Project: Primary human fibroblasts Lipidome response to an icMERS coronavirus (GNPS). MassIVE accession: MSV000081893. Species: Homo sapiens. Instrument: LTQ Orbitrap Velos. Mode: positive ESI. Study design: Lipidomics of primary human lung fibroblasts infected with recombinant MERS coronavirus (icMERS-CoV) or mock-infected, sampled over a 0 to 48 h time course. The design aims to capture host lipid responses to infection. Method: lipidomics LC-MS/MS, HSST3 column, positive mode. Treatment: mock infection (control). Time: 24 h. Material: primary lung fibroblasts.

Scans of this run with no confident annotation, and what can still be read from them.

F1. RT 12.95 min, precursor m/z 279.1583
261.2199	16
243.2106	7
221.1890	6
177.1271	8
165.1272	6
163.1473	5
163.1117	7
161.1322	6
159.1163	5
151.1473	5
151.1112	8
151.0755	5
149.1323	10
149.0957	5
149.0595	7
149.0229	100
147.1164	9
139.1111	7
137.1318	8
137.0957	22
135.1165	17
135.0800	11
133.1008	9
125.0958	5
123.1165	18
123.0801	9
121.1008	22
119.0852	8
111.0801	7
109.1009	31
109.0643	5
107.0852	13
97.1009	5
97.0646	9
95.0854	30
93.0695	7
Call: C16H23O4+; most likely C16H22O4 as [M+H]+. No structure assigned. Class: Benzene and substituted derivatives.
Possible structures for C16H22O4 [M+H]+ (probability): Dibutyl phthalate, CCCCOC(=O)c1ccccc1C(=O)OCCCC (0.20) | Diisobutyl phthalate, CC(C)COC(=O)c1ccccc1C(=O)OCC(C)C (0.11) | MEHP, CCCCC(CC)COC(=O)c1ccccc1C(=O)O (0.06) | Octyl hydrogen phthalate, CCCCCCCCOC(=O)c1ccccc1C(=O)O (0.04) | something else (0.59)
Annotated peaks: m/z 177.1271 C12H17O+ | m/z 165.1272 C11H17O+ | m/z 163.1473 C12H19+ | m/z 163.1117 C11H15O+ | m/z 161.1322 C12H17+ | m/z 159.1163 C12H15+ | m/z 151.1473 C11H19+ | m/z 151.1112 C10H15O+ | m/z 151.0755 C9H11O2+ | m/z 149.1323 C11H17+ | m/z 149.0957 C10H13O+ | m/z 149.0595 C9H9O2+ | m/z 149.0229 C8H5O3+ | m/z 147.1164 C11H15+ | m/z 139.1111 C9H15O+ | m/z 137.1318 C10H17+ | m/z 137.0957 C9H13O+ | m/z 135.1165 C10H15+ | m/z 135.0800 C9H11O+ | m/z 133.1008 C10H13+ | m/z 125.0958 C8H13O+ | m/z 123.1165 C9H15+ | m/z 123.0801 C8H11O+ | m/z 121.1008 C9H13+ | m/z 119.0852 C9H11+ | m/z 111.0801 C7H11O+ | m/z 109.1009 C8H13+ | m/z 109.0643 C7H9O+ | m/z 107.0852 C8H11+ | m/z 97.1009 C7H13+ | m/z 97.0646 C6H9O+ | m/z 95.0854 C7H11+ | m/z 93.0695 C7H9+

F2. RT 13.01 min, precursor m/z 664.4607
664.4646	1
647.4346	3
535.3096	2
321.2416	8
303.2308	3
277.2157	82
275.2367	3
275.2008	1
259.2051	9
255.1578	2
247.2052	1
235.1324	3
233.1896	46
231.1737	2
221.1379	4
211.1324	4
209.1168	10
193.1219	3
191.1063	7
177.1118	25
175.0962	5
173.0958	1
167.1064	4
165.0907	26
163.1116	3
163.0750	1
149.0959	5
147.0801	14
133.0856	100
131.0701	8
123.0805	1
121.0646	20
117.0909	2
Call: Tentatively Oxtoxynol-10, CC(C)(C)CC(C)(C)c1ccc(OCCOCCOCCOCCOCCOCCOCCOCCOCCOCCO)cc1 or a related isomer (C34H62O11, [M+NH4]+). Class: Benzene and substituted derivatives.
Possible structures for C34H62O11 [M+NH4]+ (probability): Oxtoxynol-10, CC(C)(C)CC(C)(C)c1ccc(OCCOCCOCCOCCOCCOCCOCCOCCOCCOCCO)cc1 (0.32) | CCCCCCCCc1ccc(OCCOCCOCCOCCOCCOCCOCCOCCOCCOCCO)cc1 (0.09) | CCCCCC(C)(C)c1ccc(OCCOCCOCCOCCOCCOCCOCCOCCOCCOCCO)cc1 (0.03) | something else (0.56)
Annotated peaks: m/z 664.4646 C34H66NO11+ precursor | m/z 321.2416 C20H33O3+ | m/z 277.2157 C18H29O2+ | m/z 259.2051 C18H27O+ | m/z 233.1896 C16H25O+ | m/z 221.1379 C10H21O5+ | m/z 211.1324 C12H19O3+ | m/z 209.1168 C12H17O3+ | m/z 191.1063 C12H15O2+ | m/z 177.1118 C8H17O4+ | m/z 175.0962 C8H15O4+ | m/z 167.1064 C10H15O2+ | m/z 165.0907 C10H13O2+ | m/z 149.0959 C10H13O+ | m/z 147.0801 C10H11O+ | m/z 133.0856 C6H13O3+ | m/z 131.0701 C6H11O3+ | m/z 121.0646 C8H9O+

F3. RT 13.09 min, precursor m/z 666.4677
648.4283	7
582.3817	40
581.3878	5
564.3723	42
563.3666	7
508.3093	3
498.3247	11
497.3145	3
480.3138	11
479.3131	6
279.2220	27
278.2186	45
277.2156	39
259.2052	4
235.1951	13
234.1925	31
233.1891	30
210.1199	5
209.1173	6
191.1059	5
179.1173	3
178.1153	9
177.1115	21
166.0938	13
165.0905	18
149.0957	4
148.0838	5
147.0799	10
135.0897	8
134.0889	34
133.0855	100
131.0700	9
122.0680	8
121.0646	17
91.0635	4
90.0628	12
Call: Best ion formula, uncertain: C34H66NO11+. The selected precursor is its M+2 isotope peak.

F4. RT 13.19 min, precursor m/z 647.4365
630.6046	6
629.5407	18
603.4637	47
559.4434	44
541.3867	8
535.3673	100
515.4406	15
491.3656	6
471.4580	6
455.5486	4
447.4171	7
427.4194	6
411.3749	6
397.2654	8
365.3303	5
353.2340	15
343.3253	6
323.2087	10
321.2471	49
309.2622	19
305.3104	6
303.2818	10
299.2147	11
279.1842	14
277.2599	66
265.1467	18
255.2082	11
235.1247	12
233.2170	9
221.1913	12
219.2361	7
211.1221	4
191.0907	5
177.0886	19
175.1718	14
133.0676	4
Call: Composition C34H63O11+; not identified further. A better scan would help confirm this. Some main peaks are unassigned, so the spectrum may be mixed.

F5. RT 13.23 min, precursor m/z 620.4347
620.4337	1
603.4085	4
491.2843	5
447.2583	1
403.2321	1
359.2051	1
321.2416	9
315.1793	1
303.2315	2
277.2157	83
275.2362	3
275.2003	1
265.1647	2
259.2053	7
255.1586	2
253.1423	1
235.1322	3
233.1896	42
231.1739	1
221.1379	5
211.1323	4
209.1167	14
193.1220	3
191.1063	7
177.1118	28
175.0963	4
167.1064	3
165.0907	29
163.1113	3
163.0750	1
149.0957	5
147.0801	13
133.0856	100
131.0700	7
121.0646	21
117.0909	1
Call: Tentatively CCCCCCCCc1ccc(OCCOCCOCCOCCOCCOCCOCCOCCOCCO)cc1 or a related isomer (C32H58O10, [M+NH4]+). Class: Benzene and substituted derivatives.
Possible structures for C32H58O10 [M+NH4]+ (probability): Igepal CA, CC(C)(C)CC(C)(C)c1ccc(OCCOCCOCCOCCOCCOCCOCCOCCOCCO)cc1 (0.30) | CCCCCCCCc1ccc(OCCOCCOCCOCCOCCOCCOCCOCCOCCO)cc1 (0.14) | something else (0.56)
Annotated peaks: m/z 620.4337 C32H62NO10+ precursor | m/z 603.4085 C32H59O10+ | m/z 491.2843 C24H43O10+ | m/z 321.2416 C20H33O3+ | m/z 277.2157 C18H29O2+ | m/z 259.2053 C18H27O+ | m/z 233.1896 C16H25O+ | m/z 221.1379 C10H21O5+ | m/z 209.1167 C12H17O3+ | m/z 191.1063 C12H15O2+ | m/z 177.1118 C8H17O4+ | m/z 175.0963 C8H15O4+ | m/z 165.0907 C10H13O2+ | m/z 149.0957 C10H13O+ | m/z 147.0801 C10H11O+ | m/z 133.0856 C6H13O3+ | m/z 131.0700 C6H11O3+ | m/z 121.0646 C8H9O+

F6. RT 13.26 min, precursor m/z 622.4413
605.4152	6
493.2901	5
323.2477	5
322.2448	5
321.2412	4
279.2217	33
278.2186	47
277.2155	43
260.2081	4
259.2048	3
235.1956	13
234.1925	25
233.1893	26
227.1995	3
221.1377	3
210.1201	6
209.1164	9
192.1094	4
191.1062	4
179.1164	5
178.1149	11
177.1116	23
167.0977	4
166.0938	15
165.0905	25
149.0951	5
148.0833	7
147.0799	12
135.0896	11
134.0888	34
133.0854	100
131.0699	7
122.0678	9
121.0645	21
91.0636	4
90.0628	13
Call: Tentatively CCCCCCCCc1ccc(OCCOCCOCCOCCOCCOCCOCCOCCOCCO)cc1 or a related isomer (C32H58O10, [M+NH4]+). The selected precursor is its M+2 isotope peak.

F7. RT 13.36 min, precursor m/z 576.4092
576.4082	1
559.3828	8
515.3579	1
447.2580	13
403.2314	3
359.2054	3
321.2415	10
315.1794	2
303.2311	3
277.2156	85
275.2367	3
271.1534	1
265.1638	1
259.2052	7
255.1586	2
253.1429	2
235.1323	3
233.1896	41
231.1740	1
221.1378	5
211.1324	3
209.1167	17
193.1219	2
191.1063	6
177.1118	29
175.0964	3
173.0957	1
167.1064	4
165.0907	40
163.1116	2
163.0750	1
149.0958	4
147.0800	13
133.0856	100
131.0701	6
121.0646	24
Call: Tentatively Anapoe-X-114, CC(C)(C)CC(C)(C)c1ccc(OCCOCCOCCOCCOCCOCCOCCOCCO)cc1 or a related isomer (C30H54O9, [M+NH4]+). Class: Benzene and substituted derivatives.
Possible structures for C30H54O9 [M+NH4]+ (probability): Anapoe-X-114, CC(C)(C)CC(C)(C)c1ccc(OCCOCCOCCOCCOCCOCCOCCOCCO)cc1 (0.36) | something else (0.64)
Annotated peaks: m/z 576.4082 C30H58NO9+ precursor | m/z 559.3828 C30H55O9+ | m/z 447.2580 C22H39O9+ | m/z 277.2156 C18H29O2+ | m/z 259.2052 C18H27O+ | m/z 233.1896 C16H25O+ | m/z 221.1378 C10H21O5+ | m/z 209.1167 C12H17O3+ | m/z 191.1063 C12H15O2+ | m/z 177.1118 C8H17O4+ | m/z 165.0907 C10H13O2+ | m/z 149.0958 C10H13O+ | m/z 147.0800 C10H11O+ | m/z 133.0856 C6H13O3+ | m/z 131.0701 C6H11O3+ | m/z 121.0646 C8H9O+

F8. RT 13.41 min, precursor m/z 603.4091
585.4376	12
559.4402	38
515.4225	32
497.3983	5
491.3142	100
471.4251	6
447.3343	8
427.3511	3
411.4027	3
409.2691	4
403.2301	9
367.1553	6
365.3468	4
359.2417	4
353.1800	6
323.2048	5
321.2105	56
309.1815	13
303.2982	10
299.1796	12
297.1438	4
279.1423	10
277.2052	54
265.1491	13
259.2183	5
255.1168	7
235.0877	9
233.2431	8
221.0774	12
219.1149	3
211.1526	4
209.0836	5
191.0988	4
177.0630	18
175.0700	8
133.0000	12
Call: Best ion formula, uncertain: C32H59O10+. A better scan would help confirm this. Some main peaks are unassigned, so the spectrum may be mixed.

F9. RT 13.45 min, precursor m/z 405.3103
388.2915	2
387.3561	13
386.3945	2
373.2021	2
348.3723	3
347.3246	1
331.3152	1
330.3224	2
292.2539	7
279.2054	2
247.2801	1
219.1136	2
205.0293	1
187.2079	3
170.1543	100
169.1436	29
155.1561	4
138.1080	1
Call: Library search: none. Tentative formulas, best first: C24H41N2O3+ (28% of fragment height). Fragments with one fitting formula: 170.1543 C10H20NO+, 169.1436 C8H17N4+.

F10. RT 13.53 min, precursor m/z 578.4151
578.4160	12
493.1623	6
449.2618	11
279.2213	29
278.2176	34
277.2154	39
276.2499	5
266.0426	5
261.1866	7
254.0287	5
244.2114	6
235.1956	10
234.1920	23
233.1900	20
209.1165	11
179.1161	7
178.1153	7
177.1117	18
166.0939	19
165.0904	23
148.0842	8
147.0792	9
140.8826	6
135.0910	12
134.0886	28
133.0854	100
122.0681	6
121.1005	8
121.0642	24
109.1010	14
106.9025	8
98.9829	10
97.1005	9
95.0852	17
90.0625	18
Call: C30H58NO9+; most likely C30H54O9 as [M+NH4]+. No structure assigned. The selected precursor is its M+2 isotope peak.

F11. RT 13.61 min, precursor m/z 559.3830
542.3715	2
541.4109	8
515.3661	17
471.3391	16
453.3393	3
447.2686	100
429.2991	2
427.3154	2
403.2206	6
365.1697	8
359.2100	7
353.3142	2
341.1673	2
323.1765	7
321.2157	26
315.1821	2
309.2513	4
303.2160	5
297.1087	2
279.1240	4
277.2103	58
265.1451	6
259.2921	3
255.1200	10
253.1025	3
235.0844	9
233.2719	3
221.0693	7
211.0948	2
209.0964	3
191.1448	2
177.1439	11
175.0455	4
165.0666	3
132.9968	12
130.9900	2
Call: Composition C30H55O9+; not identified further. A better scan would help confirm this. Some main peaks are unassigned, so the spectrum may be mixed.

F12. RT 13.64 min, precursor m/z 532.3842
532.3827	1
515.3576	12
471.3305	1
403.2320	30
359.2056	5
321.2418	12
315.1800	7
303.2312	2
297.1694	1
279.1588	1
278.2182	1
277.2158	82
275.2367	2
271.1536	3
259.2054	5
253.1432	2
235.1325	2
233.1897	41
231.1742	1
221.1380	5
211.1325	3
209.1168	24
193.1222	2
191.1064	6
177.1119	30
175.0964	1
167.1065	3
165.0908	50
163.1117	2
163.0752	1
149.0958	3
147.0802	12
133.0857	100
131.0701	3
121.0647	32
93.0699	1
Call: Tentatively CC(C)(C)CC(C)(C)c1ccc(OCCOCCOCCOCCOCCOCCOCCO)cc1 or a related isomer (C28H50O8, [M+NH4]+). Class: Benzene and substituted derivatives.
Possible structures for C28H50O8 [M+NH4]+ (probability): CC(C)(C)CC(C)(C)c1ccc(OCCOCCOCCOCCOCCOCCOCCO)cc1 (0.43) | something else (0.57)
Annotated peaks: m/z 532.3827 C28H54NO8+ precursor | m/z 515.3576 C28H51O8+ | m/z 403.2320 C20H35O8+ | m/z 359.2056 C18H31O7+ | m/z 315.1800 C16H27O6+ | m/z 277.2158 C18H29O2+ | m/z 259.2054 C18H27O+ | m/z 233.1897 C16H25O+ | m/z 209.1168 C12H17O3+ | m/z 191.1064 C12H15O2+ | m/z 165.0908 C10H13O2+ | m/z 147.0802 C10H11O+ | m/z 121.0647 C8H9O+

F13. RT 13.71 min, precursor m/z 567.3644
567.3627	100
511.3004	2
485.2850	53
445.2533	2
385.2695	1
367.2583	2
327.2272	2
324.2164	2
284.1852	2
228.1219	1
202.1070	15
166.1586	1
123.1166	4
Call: C30H51N2O8+; most likely C30H50N2O8 as [M+H]+. No structure assigned.
Annotated peaks: m/z 567.3627 C30H51N2O8+ precursor | m/z 511.3004 C26H43N2O8+ | m/z 485.2850 C24H41N2O8+ | m/z 327.2272 C17H31N2O4+ | m/z 324.2164 C18H30NO4+ | m/z 284.1852 C15H26NO4+ | m/z 202.1070 C9H16NO4+ | m/z 123.1166 C9H15+

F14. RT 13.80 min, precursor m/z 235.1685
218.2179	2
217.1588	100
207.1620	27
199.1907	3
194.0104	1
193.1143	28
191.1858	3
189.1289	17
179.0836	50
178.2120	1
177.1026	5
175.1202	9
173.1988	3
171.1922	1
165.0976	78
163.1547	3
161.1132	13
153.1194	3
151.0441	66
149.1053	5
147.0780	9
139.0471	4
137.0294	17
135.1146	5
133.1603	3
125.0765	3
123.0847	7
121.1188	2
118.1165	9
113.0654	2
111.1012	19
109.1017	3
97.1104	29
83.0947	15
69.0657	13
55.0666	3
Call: C15H23O2+; most likely C15H22O2 as [M+H]+. No structure assigned. Some main peaks are unassigned, so the spectrum may be mixed.

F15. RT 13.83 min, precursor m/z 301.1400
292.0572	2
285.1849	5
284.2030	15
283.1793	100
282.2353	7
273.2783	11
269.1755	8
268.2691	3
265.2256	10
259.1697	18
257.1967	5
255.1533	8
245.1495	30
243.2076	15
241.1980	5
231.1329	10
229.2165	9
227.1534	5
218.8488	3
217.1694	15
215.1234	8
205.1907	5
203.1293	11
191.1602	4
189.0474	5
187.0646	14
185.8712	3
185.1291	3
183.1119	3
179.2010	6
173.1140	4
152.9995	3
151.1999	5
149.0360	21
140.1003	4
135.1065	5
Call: Best ion formula, uncertain: C16H22NaO4+.

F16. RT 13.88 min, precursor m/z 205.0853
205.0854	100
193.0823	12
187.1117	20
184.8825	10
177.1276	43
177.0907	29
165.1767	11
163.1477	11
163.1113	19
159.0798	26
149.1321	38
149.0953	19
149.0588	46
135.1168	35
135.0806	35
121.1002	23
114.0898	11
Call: Best ion formula, uncertain: C12H13O3+.
